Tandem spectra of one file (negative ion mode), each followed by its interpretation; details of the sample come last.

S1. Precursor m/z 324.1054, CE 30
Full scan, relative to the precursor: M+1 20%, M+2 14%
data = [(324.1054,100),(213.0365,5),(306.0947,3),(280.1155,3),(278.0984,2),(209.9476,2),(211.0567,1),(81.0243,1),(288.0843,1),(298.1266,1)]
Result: Neutral losses: CH2O2 to 278.0984. Candidate ion formulas, none certain: C19H18NO2S- (score 0.15, explains 75%). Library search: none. Eluted at 10.0 min.

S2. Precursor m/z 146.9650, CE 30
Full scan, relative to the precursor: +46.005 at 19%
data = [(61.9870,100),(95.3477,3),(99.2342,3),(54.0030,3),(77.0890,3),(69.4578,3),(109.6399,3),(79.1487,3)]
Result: Likely inorganic or metal-containing ion. A better scan would help confirm this. Estimated probability 0.76. Eluted at 10.0 min.

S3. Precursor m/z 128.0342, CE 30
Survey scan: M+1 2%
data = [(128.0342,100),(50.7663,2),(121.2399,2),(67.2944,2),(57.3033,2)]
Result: Tentative composition C5H6NO3-. A better scan would help confirm this. Eluted at 9.9 min.

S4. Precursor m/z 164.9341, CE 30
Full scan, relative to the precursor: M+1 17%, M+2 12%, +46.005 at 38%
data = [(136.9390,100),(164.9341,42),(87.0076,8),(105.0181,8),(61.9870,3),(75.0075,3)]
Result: Likely inorganic or metal-containing ion. A better scan would help confirm this. Estimated probability 0.78. Eluted at 10.0 min.

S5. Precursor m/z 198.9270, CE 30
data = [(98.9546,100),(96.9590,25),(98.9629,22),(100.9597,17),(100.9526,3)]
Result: Likely inorganic or metal-containing ion. Estimated probability 0.80. The spectrum may be mixed. Eluted at 9.9 min.

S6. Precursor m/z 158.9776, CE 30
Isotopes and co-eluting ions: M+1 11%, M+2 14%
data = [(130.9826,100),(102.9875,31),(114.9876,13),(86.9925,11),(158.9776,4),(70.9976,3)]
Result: Reads as magnesium adduct ion (MgC3H3O6-). Estimated probability 0.86. Eluted at 10.0 min.

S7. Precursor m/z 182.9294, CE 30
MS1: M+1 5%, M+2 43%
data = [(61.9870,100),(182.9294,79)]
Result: Likely inorganic or metal-containing ion. A better scan would help confirm this. Estimated probability 0.78. Eluted at 10.0 min.

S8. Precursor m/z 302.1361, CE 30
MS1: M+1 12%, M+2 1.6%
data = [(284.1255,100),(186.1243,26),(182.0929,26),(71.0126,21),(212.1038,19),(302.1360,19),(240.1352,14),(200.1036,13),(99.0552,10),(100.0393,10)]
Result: Neutral losses: C8H13NO5 to 99.0552. Fragments: 100.0393 C4H6NO2-, 99.0552 C4H7N2O-, 71.0126 C3H3O2-. Tentative composition C12H20N3O6-. Estimated probability 0.90. Eluted at 10.0 min.

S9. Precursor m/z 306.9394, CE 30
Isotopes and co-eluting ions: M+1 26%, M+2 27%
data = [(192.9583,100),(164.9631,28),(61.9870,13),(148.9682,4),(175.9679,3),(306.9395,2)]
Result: Likely inorganic or metal-containing ion. Estimated probability 0.80. Eluted at 10.0 min.

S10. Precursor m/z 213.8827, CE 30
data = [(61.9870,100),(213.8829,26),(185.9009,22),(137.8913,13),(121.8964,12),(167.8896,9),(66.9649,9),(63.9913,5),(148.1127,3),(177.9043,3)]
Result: Likely inorganic or metal-containing ion. Estimated probability 0.80. Eluted at 10.1 min.

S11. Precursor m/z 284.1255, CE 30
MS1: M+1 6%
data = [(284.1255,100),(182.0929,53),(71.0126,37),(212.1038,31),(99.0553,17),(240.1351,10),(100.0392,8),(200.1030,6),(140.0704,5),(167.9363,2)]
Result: Neutral losses: CO2 to 240.1351. Small ions: 100.0392 C4H6NO2-, 99.0553 C4H7N2O-, 71.0126 C3H3O2-. Candidate ion formulas, none certain: C12H18N3O5- (score 0.64, explains 91%); C10H23NO6P- (score 0.33, explains 81%). If right, neutral C12H19N3O5, [M-H]-. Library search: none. Eluted at 10.0 min.

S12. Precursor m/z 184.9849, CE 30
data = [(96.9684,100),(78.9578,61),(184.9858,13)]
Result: [M-H]- of C3H7O7P; best candidate, uncertain: 3-phosphoglyceric acid, O=C(O)C(O)COP(=O)(O)O. Estimated probability 0.59. Eluted at 10.0 min.
Structure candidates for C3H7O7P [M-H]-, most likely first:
- 3-phosphoglyceric acid, O=C(O)C(O)COP(=O)(O)O 59%
- 2-phosphoglyceric acid, O=C(O)C(CO)OP(=O)(O)O 22%
- phosphono 2,3-dihydroxypropanoate, O=C(OP(=O)(O)O)C(O)CO 3%
- something else 16%

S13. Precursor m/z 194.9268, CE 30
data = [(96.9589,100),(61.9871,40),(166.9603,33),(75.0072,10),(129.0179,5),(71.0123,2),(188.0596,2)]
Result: Likely inorganic or metal-containing ion. Estimated probability 0.80. Eluted at 10.0 min.

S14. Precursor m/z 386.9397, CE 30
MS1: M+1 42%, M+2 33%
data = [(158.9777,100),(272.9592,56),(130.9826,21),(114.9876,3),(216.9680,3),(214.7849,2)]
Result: Likely inorganic or metal-containing ion. Estimated probability 0.80. Eluted at 10.0 min.

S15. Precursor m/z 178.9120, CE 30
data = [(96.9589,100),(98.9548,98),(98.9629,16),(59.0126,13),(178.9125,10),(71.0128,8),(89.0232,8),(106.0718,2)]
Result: Likely inorganic or metal-containing ion. Estimated probability 0.80. Eluted at 9.9 min.

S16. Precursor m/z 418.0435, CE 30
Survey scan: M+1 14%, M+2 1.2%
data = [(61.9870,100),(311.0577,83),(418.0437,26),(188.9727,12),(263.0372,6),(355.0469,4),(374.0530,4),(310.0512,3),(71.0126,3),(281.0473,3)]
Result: Candidate ion formulas, none certain: C15H16NO11S- (score 0.25, explains 93%). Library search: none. Eluted at 10.0 min.

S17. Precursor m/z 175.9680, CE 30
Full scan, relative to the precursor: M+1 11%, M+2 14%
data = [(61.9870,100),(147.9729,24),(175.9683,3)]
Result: Likely inorganic or metal-containing ion. Estimated probability 0.80. Eluted at 10.0 min.

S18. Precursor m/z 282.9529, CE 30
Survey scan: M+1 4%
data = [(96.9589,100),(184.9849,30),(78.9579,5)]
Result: Likely inorganic or metal-containing ion. Estimated probability 0.80. Eluted at 10.0 min.

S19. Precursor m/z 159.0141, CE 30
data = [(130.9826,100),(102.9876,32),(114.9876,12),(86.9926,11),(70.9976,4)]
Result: Reads as magnesium adduct ion (MgC4H7O5-). Estimated probability 0.65. The spectrum may be mixed. Eluted at 10.0 min.

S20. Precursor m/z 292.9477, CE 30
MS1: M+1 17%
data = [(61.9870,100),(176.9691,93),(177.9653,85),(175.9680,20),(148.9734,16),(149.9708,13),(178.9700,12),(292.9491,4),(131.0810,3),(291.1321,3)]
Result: Likely inorganic or metal-containing ion. Estimated probability 0.80. Eluted at 10.0 min.

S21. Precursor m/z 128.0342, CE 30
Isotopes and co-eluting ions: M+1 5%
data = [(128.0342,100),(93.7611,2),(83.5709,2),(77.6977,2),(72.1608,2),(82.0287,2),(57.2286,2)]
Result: Neutral losses: CH2O2 to 82.0287. Tentative composition C5H6NO3-. A better scan would help confirm this. Eluted at 10.1 min.

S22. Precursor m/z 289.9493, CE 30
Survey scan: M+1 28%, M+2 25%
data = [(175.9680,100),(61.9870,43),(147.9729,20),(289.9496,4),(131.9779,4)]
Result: Likely inorganic or metal-containing ion. Estimated probability 0.80. Eluted at 10.0 min.

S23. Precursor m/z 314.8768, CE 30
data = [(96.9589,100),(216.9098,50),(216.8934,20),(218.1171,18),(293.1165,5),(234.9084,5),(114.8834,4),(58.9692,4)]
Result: Likely inorganic or metal-containing ion. Estimated probability 0.80. Eluted at 9.9 min.

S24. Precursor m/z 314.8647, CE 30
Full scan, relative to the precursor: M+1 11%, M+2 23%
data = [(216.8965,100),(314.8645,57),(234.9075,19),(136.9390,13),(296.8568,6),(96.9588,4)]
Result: Likely inorganic or metal-containing ion. Estimated probability 0.80. Eluted at 10.0 min.

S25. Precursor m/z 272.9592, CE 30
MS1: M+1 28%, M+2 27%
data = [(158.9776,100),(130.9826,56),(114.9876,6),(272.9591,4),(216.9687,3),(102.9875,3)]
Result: Likely inorganic or metal-containing ion. Estimated probability 0.80. Eluted at 10.0 min.

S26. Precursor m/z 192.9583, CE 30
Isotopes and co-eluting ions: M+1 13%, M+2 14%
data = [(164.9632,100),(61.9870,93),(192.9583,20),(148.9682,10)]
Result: Likely inorganic or metal-containing ion. A better scan would help confirm this. Estimated probability 0.78. Eluted at 10.0 min.

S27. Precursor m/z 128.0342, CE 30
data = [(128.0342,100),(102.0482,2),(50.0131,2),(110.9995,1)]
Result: Composition C5H6NO3-; not identified further. A better scan would help confirm this. Eluted at 9.9 min.

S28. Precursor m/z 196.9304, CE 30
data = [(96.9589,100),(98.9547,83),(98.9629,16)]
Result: Likely inorganic or metal-containing ion. Estimated probability 0.80. The spectrum may be mixed. Eluted at 9.9 min.

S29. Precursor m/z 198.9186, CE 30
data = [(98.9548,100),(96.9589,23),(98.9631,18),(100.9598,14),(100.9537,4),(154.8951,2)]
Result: Likely inorganic or metal-containing ion. Estimated probability 0.80. Eluted at 9.9 min.

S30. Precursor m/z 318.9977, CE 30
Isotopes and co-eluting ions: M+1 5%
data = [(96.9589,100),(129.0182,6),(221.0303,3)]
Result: Likely formula C7H12O12S ([M-H]-, ion C7H11O12S-). Estimated probability 0.81. Eluted at 9.9 min.
Structure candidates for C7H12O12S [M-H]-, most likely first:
- O=C(O)C(O)C(O)C(O)C(OS(=O)(=O)O)C(O)C(=O)O (in silico) 9%
- O=C(O)C(O)C(O)C(OS(=O)(=O)O)C(O)C(O)C(=O)O (in silico) 6%
- something else 85%

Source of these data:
Organism: Arabidopsis thaliana
MS platform: Thermo Q Exactive HF hybrid Orbitrap
This injection: material: plant tissue; method: HILIC amide, negative mode
Title: Arabidopsis Nit1 knockout metabolomics
